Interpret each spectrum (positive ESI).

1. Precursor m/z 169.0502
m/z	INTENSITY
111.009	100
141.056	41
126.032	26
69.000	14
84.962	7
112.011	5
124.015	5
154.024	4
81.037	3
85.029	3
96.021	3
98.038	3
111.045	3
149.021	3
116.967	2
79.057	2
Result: [M+H]+ of C8H8O4; best candidate, uncertain: 2,6-Dimethoxyquinone, COC1=CC(=O)C=C(OC)C1=O. Class: Organooxygen compounds. Estimated probability 0.60. RT 104 s.
Ranked candidates for C8H8O4 [M+H]+: 60% 2,6-Dimethoxyquinone, COC1=CC(=O)C=C(OC)C1=O | 14% 2,5-Dimethoxy-1,4-benzoquinone, COC1=CC(=O)C(OC)=CC1=O | 5% 4,5-dimethoxycyclohexa-3,5-diene-1,2-dione, COC1=CC(=O)C(=O)C=C1OC | 4% 3,5-dimethoxycyclohexa-3,5-diene-1,2-dione, COC1=CC(=O)C(=O)C(OC)=C1 | 17% none of these
Assigned peaks: 141.056 C7H9O3+ loss of CO | 111.009 C5H3O3+ loss of C3H6O

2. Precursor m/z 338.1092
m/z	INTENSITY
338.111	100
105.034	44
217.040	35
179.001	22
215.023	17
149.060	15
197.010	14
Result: Best ion formula, uncertain: C18H18NaO5+. The selected precursor is its M+1 isotope peak. RT 122 s.

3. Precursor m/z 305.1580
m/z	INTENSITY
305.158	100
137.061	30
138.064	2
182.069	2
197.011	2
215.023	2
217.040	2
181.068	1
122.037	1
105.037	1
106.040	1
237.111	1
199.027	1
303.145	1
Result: [M+Na]+ of C12H26O7, probably Hexaethylene glycol, OCCOCCOCCOCCOCCOCCO. Another ion of the same compound would help confirm this. Estimated probability 0.80. RT 124 s.
Assigned peaks: 305.158 C12H26NaO7+ (precursor) | 137.061 C8H9O2+

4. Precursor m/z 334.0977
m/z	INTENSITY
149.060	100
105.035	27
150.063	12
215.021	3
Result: Formula: undetermined. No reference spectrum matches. RT 131 s.

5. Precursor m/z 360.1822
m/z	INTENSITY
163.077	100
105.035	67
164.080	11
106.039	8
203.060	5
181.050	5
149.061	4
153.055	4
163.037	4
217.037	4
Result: [M+NH4]+ of C20H22O5; best candidate, uncertain: Di(propylene glycol) dibenzoate, CC(COCC(C)OC(=O)c1ccccc1)OC(=O)c1ccccc1. Class: Benzene and substituted derivatives. Estimated probability 0.62. RT 133 s.
Ranked candidates for C20H22O5 [M+NH4]+: 62% Di(propylene glycol) dibenzoate, CC(COCC(C)OC(=O)c1ccccc1)OC(=O)c1ccccc1 | 14% 2-(2-benzoyloxypropoxy)propyl benzoate, CC(COC(=O)c1ccccc1)OCC(C)OC(=O)c1ccccc1 | 6% 2-(1-benzoyloxypropan-2-yloxy)propyl benzoate, CC(COC(=O)c1ccccc1)OC(C)COC(=O)c1ccccc1 | 4% 3-(3-benzoyloxypropoxy)propyl benzoate, O=C(OCCCOCCCOC(=O)c1ccccc1)c1ccccc1 | 14% none of these
Assigned peaks: 181.050 C9H9O4+ | 163.077 C10H11O2+ | 153.055 C8H9O3+ | 149.061 C9H9O2+ | 105.035 C7H5O+

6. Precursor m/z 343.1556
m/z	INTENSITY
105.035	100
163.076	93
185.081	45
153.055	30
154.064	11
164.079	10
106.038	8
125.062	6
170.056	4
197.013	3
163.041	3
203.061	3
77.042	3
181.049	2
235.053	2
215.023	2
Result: Likely Di(propylene glycol) dibenzoate, CC(COCC(C)OC(=O)c1ccccc1)OC(=O)c1ccccc1 or a close isomer (C20H22O5, [M+H]+). Estimated probability 0.74. RT 134 s.
Ranked candidates for C20H22O5 [M+H]+: 41% Di(propylene glycol) dibenzoate, CC(COCC(C)OC(=O)c1ccccc1)OC(=O)c1ccccc1 | 19% 2-(2-benzoyloxypropoxy)propyl benzoate, CC(COC(=O)c1ccccc1)OCC(C)OC(=O)c1ccccc1 | 9% 3-(3-benzoyloxypropoxy)propyl benzoate, O=C(OCCCOCCCOC(=O)c1ccccc1)c1ccccc1 | 7% 2-(1-benzoyloxypropan-2-yloxy)propyl benzoate, CC(COC(=O)c1ccccc1)OC(C)COC(=O)c1ccccc1 | 24% none of these
Assigned peaks: 185.081 C9H13O4+ | 163.076 C10H11O2+ | 153.055 C8H9O3+ | 125.062 C7H9O2+ | 105.035 C7H5O+

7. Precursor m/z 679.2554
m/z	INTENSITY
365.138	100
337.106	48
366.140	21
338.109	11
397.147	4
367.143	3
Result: Candidate ion formulas, none certain: C40H39O10+ (score 0.18, explains 97%). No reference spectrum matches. RT 147 s.

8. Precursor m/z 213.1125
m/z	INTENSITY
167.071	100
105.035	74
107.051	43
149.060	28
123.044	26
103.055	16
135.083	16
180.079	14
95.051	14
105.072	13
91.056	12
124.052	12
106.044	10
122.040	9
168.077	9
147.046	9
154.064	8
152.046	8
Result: C11H17O4+; most likely C11H16O4 as [M+H]+. No structure assigned. Estimated probability 0.82. RT 148 s.
Ranked candidates for C11H16O4 [M+H]+: 10% 4-(3-hydroxypropyl)-2,6-dimethoxyphenol, COc1cc(CCCO)cc(OC)c1O | 4% 2-[2-hydroxyethoxy(phenyl)methoxy]ethanol, OCCOC(OCCO)c1ccccc1 | 86% none of these
Assigned peaks: 167.071 C9H11O3+ loss of C2H6O | 149.060 C9H9O2+ loss of C2H8O2 | 147.046 C9H7O2+ loss of C2H10O2 | 135.083 C9H11O+ loss of C2H6O3 | 123.044 C7H7O2+ loss of C4H10O2 | 107.051 C7H7O+ | 105.072 C8H9+ | 105.035 C7H5O+ | 103.055 C8H7+ | 95.051 C6H7O+ | 91.056 C7H7+

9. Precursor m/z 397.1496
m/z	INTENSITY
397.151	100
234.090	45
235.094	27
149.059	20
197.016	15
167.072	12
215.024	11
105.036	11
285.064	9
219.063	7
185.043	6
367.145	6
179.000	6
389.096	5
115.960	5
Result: C17H26NaO9+; most likely C17H26O9 as [M+Na]+. No structure assigned. Estimated probability 0.98. RT 148 s.
Ranked candidates for C17H26O9 [M+Na]+: 33% Dihydrosyringin, COc1cc(CCCO)cc(OC)c1OC1OC(CO)C(O)C(O)C1O | 67% none of these
Assigned peaks: 397.151 C17H26NaO9+ (precursor) | 285.064 C12H13O8+ | 235.094 C11H16NaO4+ | 219.063 C10H12NaO4+ | 185.043 C6H10NaO5+ | 167.072 C9H11O3+ | 105.036 C7H5O+

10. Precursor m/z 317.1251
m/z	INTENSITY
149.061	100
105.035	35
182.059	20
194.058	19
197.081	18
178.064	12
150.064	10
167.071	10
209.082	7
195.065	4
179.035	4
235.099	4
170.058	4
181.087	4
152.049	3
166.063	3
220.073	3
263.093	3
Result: C14H21O8+; most likely C14H20O8 as [M+H]+. No structure assigned. This scan alone may not settle the call. Estimated probability 0.75. RT 150 s.
Assigned peaks: 209.082 C11H13O4+ | 197.081 C10H13O4+ | 167.071 C9H11O3+ | 149.061 C9H9O2+ | 105.035 C7H5O+

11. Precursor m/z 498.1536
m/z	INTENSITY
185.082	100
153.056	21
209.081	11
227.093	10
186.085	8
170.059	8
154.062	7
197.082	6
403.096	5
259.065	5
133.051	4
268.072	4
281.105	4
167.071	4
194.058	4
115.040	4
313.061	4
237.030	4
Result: Best ion formula, uncertain: C19H29N3NaO9S+. Another ion of the same compound would help confirm this. Estimated probability 0.87. RT 152 s.
Assigned peaks: 197.082 C10H13O4+ | 185.082 C9H13O4+ | 167.071 C9H11O3+ | 153.056 C8H9O3+ | 133.051 C5H9O4+

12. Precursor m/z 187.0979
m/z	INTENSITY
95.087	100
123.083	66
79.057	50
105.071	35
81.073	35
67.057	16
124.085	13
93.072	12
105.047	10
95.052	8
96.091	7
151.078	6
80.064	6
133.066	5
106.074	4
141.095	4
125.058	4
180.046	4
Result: C9H15O4+; most likely C9H14O4 as [M+H]+. No structure assigned. This scan alone may not settle the call. Estimated probability 0.88. RT 159 s.
Assigned peaks: 151.078 C9H11O2+ loss of 2 H2O | 133.066 C9H9O+ loss of 3 H2O | 125.058 C7H9O2+ loss of C2H6O2 | 123.083 C8H11O+ loss of CH2O2 + H2O | 105.071 C8H9+ loss of CH6O4 | 95.087 C7H11+ loss of C2H4O4 | 93.072 C7H9+ loss of C2H6O4

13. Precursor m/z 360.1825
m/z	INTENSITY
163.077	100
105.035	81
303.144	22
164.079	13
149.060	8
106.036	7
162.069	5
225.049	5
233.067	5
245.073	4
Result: [M+NH4]+ of C20H22O5; best candidate, uncertain: Di(propylene glycol) dibenzoate, CC(COCC(C)OC(=O)c1ccccc1)OC(=O)c1ccccc1. Class: Benzene and substituted derivatives. Estimated probability 0.62. RT 163 s.
Ranked candidates for C20H22O5 [M+NH4]+: 62% Di(propylene glycol) dibenzoate, CC(COCC(C)OC(=O)c1ccccc1)OC(=O)c1ccccc1 | 14% 2-(2-benzoyloxypropoxy)propyl benzoate, CC(COC(=O)c1ccccc1)OCC(C)OC(=O)c1ccccc1 | 6% 2-(1-benzoyloxypropan-2-yloxy)propyl benzoate, CC(COC(=O)c1ccccc1)OC(C)COC(=O)c1ccccc1 | 4% 3-(3-benzoyloxypropoxy)propyl benzoate, O=C(OCCCOCCCOC(=O)c1ccccc1)c1ccccc1 | 14% none of these
Assigned peaks: 163.077 C10H11O2+ | 149.060 C9H9O2+ | 105.035 C7H5O+

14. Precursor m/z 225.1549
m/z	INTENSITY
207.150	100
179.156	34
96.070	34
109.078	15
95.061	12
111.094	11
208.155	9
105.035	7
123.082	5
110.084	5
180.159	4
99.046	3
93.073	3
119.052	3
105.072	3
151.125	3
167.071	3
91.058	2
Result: Formula: undetermined. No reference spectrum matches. RT 166 s.

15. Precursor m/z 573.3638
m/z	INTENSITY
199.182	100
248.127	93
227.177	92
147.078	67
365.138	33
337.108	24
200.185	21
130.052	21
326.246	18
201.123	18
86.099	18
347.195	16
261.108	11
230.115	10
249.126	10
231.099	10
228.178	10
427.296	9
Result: Tentatively CCC(C)C(NC(=O)C(N)CC(C)C)C(=O)NC(C(=O)NC(C(=O)NC(CCC(N)=O)C(=O)O)C(C)O)C(C)C or a related isomer (C26H48N6O8, [M+H]+). Estimated probability 0.52. RT 167 s.
Ranked candidates for C26H48N6O8 [M+H]+: 25% CCC(C)C(NC(=O)C(N)CC(C)C)C(=O)NC(C(=O)NC(C(=O)NC(CCC(N)=O)C(=O)O)C(C)O)C(C)C | 75% none of these
Assigned peaks: 427.296 C21H39N4O5+ | 347.195 C14H27N4O6+ | 337.108 C9H17N6O8+ | 326.246 C17H32N3O3+ | 230.115 C9H16N3O4+ | 227.177 C12H23N2O2+ | 199.182 C11H23N2O+ | 147.078 C5H11N2O3+ | 130.052 C5H8NO3+ | 86.099 C5H12N+

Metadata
Organism: Homo sapiens
Instrument: maXis
Preparation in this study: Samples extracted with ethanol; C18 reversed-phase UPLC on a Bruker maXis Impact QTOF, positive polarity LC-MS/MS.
Method: C18 RP-UPLC maXis Impact positive mode
Clinical group: healthy late preterm infant
Material: oral cavity swab
